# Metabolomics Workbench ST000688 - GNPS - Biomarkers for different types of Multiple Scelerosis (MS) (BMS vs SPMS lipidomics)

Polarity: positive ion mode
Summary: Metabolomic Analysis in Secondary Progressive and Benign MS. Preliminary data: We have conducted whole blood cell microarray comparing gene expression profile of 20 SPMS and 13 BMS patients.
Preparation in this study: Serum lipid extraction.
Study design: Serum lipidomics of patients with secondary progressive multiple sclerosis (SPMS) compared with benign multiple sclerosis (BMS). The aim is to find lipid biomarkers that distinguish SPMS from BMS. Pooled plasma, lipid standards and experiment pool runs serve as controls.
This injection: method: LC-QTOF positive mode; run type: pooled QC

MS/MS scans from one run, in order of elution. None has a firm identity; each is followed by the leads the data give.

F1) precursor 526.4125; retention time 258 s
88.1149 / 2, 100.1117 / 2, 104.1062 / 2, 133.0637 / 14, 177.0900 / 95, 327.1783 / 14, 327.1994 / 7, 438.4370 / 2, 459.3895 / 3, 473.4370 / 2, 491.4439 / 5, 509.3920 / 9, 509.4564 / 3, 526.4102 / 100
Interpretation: Tentative formulas, best first: C30H56NO6+ (58% of fragment height). The first would be C30H55NO6 as [M+H]+. If C30H56NO6+: peaks explained: 327.1783 C17H27O6+, 177.0900 C11H13O2+, 133.0637 C9H9O+. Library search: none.

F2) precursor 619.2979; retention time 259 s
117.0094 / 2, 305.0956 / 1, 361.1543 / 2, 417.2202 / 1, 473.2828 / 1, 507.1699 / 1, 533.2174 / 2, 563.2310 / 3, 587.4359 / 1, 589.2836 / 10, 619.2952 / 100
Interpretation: Losses from the precursor: CH2O to 589.2836, C4H8 to 563.2310. No formula scored well. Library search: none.

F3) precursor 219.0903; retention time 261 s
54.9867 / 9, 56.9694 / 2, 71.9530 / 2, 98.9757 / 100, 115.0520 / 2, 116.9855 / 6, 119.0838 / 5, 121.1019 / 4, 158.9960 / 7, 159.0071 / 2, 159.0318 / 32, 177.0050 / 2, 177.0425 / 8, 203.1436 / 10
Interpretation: Likely metal adduct ion.

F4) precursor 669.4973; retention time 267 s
86.0967 / 1, 146.9809 / 1, 446.4360 / 1, 486.4263 / 24 = C30H57NNaO2+ (loss of C5H14NO4P), 609.3423 / 1, 610.4188 / 36 = C32H62NNaO6P+ (loss of C3H9N), 667.3327 / 1, 669.4926 / 100 = C35H71N2NaO6P+ (precursor)
Interpretation: Tentatively the lipid SM 30:1;O2 (C35H71N2O6P, [M+Na]+).

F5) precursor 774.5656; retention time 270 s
184.0724 / 32 = C5H15NO4P+, 756.5551 / 100 = C42H79NO8P+ (loss of H2O), 774.5648 / 65 = C42H81NO9P+ (precursor)
Interpretation: Probably PC 34:2;O, C42H80NO9P, as [M+H]+.

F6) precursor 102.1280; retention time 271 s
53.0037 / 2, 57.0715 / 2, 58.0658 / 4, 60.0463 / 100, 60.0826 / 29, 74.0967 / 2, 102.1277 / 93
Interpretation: Tentative composition C6H16N+. May be an in-source fragment.

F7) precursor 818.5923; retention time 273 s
184.0725 / 16 = C5H15NO4P+, 219.1741 / 2 = C15H23O+, 298.0979 / 1, 382.1607 / 1, 544.2614 / 1, 635.4661 / 17 = C34H68O8P+ (loss of C10H17NO2), 678.4705 / 2 = C35H69NO9P+ (loss of C9H16O), 706.3748 / 1, 718.5043 / 4 = C38H73NO9P+ (loss of C6H12O), 759.4575 / 22, 760.4664 / 1, 762.4343 / 2, 800.5818 / 5 = C44H83NO9P+ (loss of H2O), 818.5892 / 100 = C44H85NO10P+ (precursor)
Interpretation: Tentative composition C44H85NO10P+. A better scan would help confirm this.

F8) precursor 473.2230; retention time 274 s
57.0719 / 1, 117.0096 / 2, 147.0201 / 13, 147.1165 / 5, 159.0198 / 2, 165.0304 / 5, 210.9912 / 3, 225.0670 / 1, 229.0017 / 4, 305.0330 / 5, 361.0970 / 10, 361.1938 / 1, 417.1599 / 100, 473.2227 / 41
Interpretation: Losses from the precursor: C4H8 to 417.1599. Tentative formulas, best first: C23H39O6P2+ (97% of fragment height). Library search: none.

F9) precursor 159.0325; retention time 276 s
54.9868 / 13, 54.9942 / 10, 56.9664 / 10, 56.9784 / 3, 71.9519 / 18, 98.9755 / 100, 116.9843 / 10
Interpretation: Likely inorganic or metal-containing ion.

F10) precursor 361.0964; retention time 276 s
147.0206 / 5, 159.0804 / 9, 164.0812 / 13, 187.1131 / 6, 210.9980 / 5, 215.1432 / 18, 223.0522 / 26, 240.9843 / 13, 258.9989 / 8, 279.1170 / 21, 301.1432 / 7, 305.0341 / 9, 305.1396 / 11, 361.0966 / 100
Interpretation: Losses from the precursor: C4H8 to 305.0341. No formula scored well. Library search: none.

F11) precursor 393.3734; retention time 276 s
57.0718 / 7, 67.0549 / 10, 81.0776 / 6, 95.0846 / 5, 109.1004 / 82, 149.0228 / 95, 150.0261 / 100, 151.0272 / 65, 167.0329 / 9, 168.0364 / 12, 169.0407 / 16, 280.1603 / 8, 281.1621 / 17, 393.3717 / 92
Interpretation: Composition C26H49O2+; not identified further. Another ion of the same compound would help confirm this.

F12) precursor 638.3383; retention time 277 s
215.1421 / 1, 223.0512 / 4, 271.2057 / 3, 279.1136 / 4, 335.1777 / 5, 377.0921 / 1, 397.0611 / 1, 453.1233 / 6 = C21H27O7P2+ (loss of C12H27N), 509.1871 / 24 = C25H35O7P2+ (loss of C8H19N), 565.2487 / 16 = C29H43O7P2+ (loss of C4H11N), 621.3129 / 100 = C33H51O7P2+ (loss of NH3), 638.3398 / 14 = C33H54NO7P2+ (precursor)
Interpretation: Tentative composition C33H54NO7P2+.
Ranked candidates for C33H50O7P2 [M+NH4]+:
- CC(C)(C)c1ccc(OP2OCC3(CO2)COP(=O)(Oc2ccc(C(C)(C)C)cc2C(C)(C)C)OC3)c(C(C)(C)C)c1 (39%)
- none of these (61%)

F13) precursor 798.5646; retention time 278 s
124.9999 / 1, 184.0728 / 31 = C5H15NO4P+, 219.1788 / 1, 391.2843 / 1, 615.4825 / 1, 739.4861 / 2, 780.5557 / 78 = C44H79NO8P+ (loss of H2O), 798.5652 / 100 = C44H81NO9P+ (precursor)
Interpretation: Likely formula C44H80NO9P ([M+H]+, ion C44H81NO9P+).

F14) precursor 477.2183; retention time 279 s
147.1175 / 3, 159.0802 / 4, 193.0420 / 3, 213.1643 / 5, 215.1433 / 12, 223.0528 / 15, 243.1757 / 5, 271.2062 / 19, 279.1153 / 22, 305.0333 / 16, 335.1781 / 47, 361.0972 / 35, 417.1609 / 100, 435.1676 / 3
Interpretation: Tentative formulas, best first: C31H29N2O3+ (88% of fragment height). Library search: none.

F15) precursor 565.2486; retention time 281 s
159.0797 / 2, 205.0409 / 2, 215.1428 / 5 = C15H19O+, 223.0518 / 22 = C11H12O3P+, 241.0634 / 3, 243.1742 / 2, 271.2061 / 9 = C19H27O+, 279.1148 / 16, 297.1254 / 3, 335.1771 / 11, 397.0607 / 5 = C17H19O7P2+ (loss of C12H24), 453.1229 / 20 = C21H27O7P2+ (loss of C8H16), 509.1865 / 57 = C25H35O7P2+ (loss of C4H8), 565.2487 / 100 = C29H43O7P2+ (precursor)
Interpretation: Tentative composition C29H43O7P2+.

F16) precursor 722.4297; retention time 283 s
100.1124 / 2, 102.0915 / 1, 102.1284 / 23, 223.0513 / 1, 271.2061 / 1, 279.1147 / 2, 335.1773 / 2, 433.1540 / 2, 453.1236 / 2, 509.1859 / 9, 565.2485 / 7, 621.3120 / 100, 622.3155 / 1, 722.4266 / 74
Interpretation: Fragments with one fitting formula: 102.1284 C6H16N+. Tentative formulas, best first: C35H64NO14+ (97% of fragment height). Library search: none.

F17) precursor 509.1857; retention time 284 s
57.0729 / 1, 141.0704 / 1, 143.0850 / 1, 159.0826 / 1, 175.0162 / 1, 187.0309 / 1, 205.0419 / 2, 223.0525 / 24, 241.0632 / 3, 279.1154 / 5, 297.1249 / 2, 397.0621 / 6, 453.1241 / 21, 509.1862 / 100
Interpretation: Likely metal adduct ion.

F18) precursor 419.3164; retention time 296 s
57.0718 / 7, 71.0867 / 15, 85.1021 / 11 = C6H13+, 121.0280 / 2, 125.0599 / 3, 127.1481 / 15 = C9H19+, 149.0229 / 100 = C8H5O3+, 153.0543 / 6 = C8H9O3+, 167.0324 / 3, 275.1647 / 19 = C17H23O3+ (loss of C9H20O), 293.1744 / 10 = C17H25O4+ (loss of C9H18), 341.1778 / 2, 342.1817 / 2, 419.3164 / 60 = C26H43O4+ (precursor)
Interpretation: Likely Diisononyl phthalate, CC(C)CCCCCCOC(=O)c1ccccc1C(=O)OCCCCCCC(C)C or a close isomer (C26H42O4, [M+H]+). Class: Benzene and substituted derivatives.
Ranked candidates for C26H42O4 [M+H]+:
- Diisononyl phthalate, CC(C)CCCCCCOC(=O)c1ccccc1C(=O)OCCCCCCC(C)C (76%)
- Bis(3,5,5-trimethylhexyl) phthalate, CC(CCOC(=O)c1ccccc1C(=O)OCCC(C)CC(C)(C)C)CC(C)(C)C (8%)
- none of these (16%)

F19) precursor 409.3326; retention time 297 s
151.0748 / 16 = C9H11O2+, 163.0749 / 10 = C10H11O2+, 165.0917 / 19 = C10H13O2+, 177.0907 / 21 = C11H13O2+, 179.1055 / 10 = C11H15O2+, 191.1057 / 10 = C12H15O2+, 219.1368 / 10 = C14H19O2+ (loss of C11H26O2), 251.1631 / 11 = C15H23O3+ (loss of C10H22O), 265.1799 / 12 = C16H25O3+ (loss of C9H20O), 279.1971 / 11 = C17H27O3+ (loss of C8H18O), 307.2266 / 11 = C19H31O3+ (loss of C6H14O), 321.2457 / 9, 335.2601 / 9 = C21H35O3+ (loss of C4H10O), 409.3317 / 100 = C25H45O4+ (precursor)
Interpretation: Tentative composition C25H45O4+. A better scan would help confirm this.

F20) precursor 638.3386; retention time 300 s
215.1410 / 1, 223.0516 / 3, 271.2055 / 2, 279.1136 / 3, 335.1754 / 4, 453.1216 / 5 = C21H27O7P2+ (loss of C12H27N), 509.1847 / 19 = C25H35O7P2+ (loss of C8H19N), 565.2467 / 17 = C29H43O7P2+ (loss of C4H11N), 621.3102 / 100 = C33H51O7P2+ (loss of NH3), 638.3388 / 15 = C33H54NO7P2+ (precursor)
Interpretation: Tentative composition C33H54NO7P2+.
Ranked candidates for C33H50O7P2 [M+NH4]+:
- CC(C)(C)c1ccc(OP2OCC3(CO2)COP(=O)(Oc2ccc(C(C)(C)C)cc2C(C)(C)C)OC3)c(C(C)(C)C)c1 (39%)
- none of these (61%)

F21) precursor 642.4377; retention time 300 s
105.0701 / 14 = C8H9+, 111.0463 / 1, 223.0493 / 3, 328.2356 / 3, 385.3001 / 3, 453.1206 / 3, 503.3256 / 2, 505.3514 / 5 = C30H49O6+ (loss of C8H11NO), 509.1834 / 5, 621.3059 / 11, 625.3284 / 6, 625.4105 / 100 = C38H57O7+ (loss of NH3), 625.4581 / 3, 642.4360 / 54 = C38H60NO7+ (precursor)
Interpretation: Tentative composition C38H60NO7+.
Ranked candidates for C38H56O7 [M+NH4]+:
- CCCCCCCCCCCCCCCC(=O)OCC(O)C1OC(c2ccc(C)cc2)OC2COC(c3ccc(C)cc3)OC21 (in silico) (10%)
- none of these (90%)

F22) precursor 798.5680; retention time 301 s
184.0730 / 35 = C5H15NO4P+, 391.2832 / 1, 780.5552 / 90 = C44H79NO8P+ (loss of H2O), 798.5633 / 100 = C44H81NO9P+ (precursor)
Interpretation: Likely formula C44H80NO9P ([M+H]+, ion C44H81NO9P+). Class: Glycerophospholipids.

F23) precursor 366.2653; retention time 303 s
88.0754 / 18 = C4H10NO+, 88.1123 / 100 = C5H14N+, 279.0927 / 2, 284.2945 / 6, 331.2497 / 2, 366.2602 / 7 = C21H36NO4+ (precursor)
Interpretation: Tentative composition C21H36NO4+. A better scan would help confirm this.

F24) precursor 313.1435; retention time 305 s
65.0412 / 3, 91.0542 / 55 = C7H7+, 91.0754 / 1, 121.0316 / 4, 149.0228 / 100 = C8H5O3+ (loss of C11H16O), 205.0861 / 16 = C12H13O3+ (loss of C7H8O), 217.1924 / 2, 239.0701 / 3, 239.0837 / 1, 313.1421 / 20 = C19H21O4+ (precursor)
Interpretation: Likely Benzyl butyl phthalate, CCCCOC(=O)c1ccccc1C(=O)OCc1ccccc1 or a close isomer (C19H20O4, [M+H]+).
Ranked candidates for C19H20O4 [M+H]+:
- Benzyl butyl phthalate, CCCCOC(=O)c1ccccc1C(=O)OCc1ccccc1 (45%)
- none of these (55%)

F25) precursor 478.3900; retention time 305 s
60.0849 / 1, 88.0760 / 25 = C4H10NO+, 88.1127 / 100 = C5H14N+, 167.9925 / 1, 404.3602 / 1, 442.8403 / 1, 446.3777 / 3, 478.3898 / 48 = C29H52NO4+ (precursor)
Interpretation: Tentative composition C29H52NO4+.

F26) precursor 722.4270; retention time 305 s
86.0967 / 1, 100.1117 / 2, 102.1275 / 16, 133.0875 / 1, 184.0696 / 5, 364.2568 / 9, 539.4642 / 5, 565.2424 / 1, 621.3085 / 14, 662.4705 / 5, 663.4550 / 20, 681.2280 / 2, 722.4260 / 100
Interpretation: Fragments with one fitting formula: 102.1275 C6H16N+, 100.1117 C6H14N+. No formula scored well. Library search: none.

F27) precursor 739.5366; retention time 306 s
118.1232 / 1, 556.4688 / 19, 598.4863 / 1, 622.4667 / 1, 680.4606 / 28 = C36H68NNaO7P+ (loss of C3H9N), 681.5432 / 1, 698.5295 / 1, 731.4265 / 1, 739.5364 / 100 = C39H77N2NaO7P+ (precursor)
Interpretation: Probably SM 34:2;O3, C39H77N2O7P, as [M+Na]+.

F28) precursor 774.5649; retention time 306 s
184.0723 / 14 = C5H15NO4P+, 185.0755 / 1, 186.0746 / 1, 445.2254 / 1, 496.3468 / 1, 556.3389 / 1, 591.4443 / 1, 655.4263 / 1, 698.5276 / 1 = C36H77NO9P+ (loss of C6H4), 714.4174 / 1, 715.4282 / 3, 715.4665 / 1, 756.5507 / 7 = C42H79NO8P+ (loss of H2O), 774.5605 / 100 = C42H81NO9P+ (precursor)
Interpretation: Likely formula C42H80NO9P ([M+H]+, ion C42H81NO9P+).

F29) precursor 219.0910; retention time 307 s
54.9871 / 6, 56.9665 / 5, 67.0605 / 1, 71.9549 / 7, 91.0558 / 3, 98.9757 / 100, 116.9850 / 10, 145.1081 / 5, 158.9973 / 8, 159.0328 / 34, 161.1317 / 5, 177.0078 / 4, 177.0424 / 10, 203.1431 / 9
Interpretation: Likely metal adduct ion.
